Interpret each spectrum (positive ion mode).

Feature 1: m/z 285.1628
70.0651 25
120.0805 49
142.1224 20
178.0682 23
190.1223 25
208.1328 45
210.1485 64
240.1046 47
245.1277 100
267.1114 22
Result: Mass differences fit C2H7N to 240.1046. By mass alone: 142.1224 C8H16NO+, 120.0805 C8H10N+, 70.0651 C4H8N+. Often a marker: 120.0805 (phenylalanine immonium), 70.0651 (proline immonium); isomers are possible. It comes off at 189 s.

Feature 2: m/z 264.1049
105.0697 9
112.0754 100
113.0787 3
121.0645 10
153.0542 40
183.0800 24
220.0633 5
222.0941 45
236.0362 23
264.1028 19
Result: Mass differences fit C2H2O to 222.0941. By mass alone: 121.0645 C8H9O+, 112.0754 C6H10NO+, 105.0697 C8H9+. It comes off at 190 s.

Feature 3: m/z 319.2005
136.0755 17 C8H10NO+ loss of C10H17NO2
138.1275 26 C9H16N+ loss of C9H11NO3
163.0724 21
177.0542 18 C10H9O3+ loss of C8H18N2
207.1488 26 C12H19N2O+ loss of C6H8O2
210.1483 100 C12H20NO2+ loss of C6H7NO
258.1954 14
301.1888 16
302.2220 47
319.1994 96 precursor
Result: Best ion formula, uncertain: C18H27N2O3+. (p = 0.68). It comes off at 191 s.

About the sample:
Source: Alternaria
Mass spectrometer: Q Exactive
Study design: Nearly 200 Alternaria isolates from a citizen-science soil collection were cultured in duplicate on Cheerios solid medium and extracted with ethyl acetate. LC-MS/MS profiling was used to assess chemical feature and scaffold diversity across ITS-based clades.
Extract: ethyl acetate
Material: fungal culture extract
Method: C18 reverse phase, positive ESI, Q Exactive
Time: 3 weeks
Study: Chemical and Genetic Fungal Diversity
Tags: LCMS, ALTERNARIA
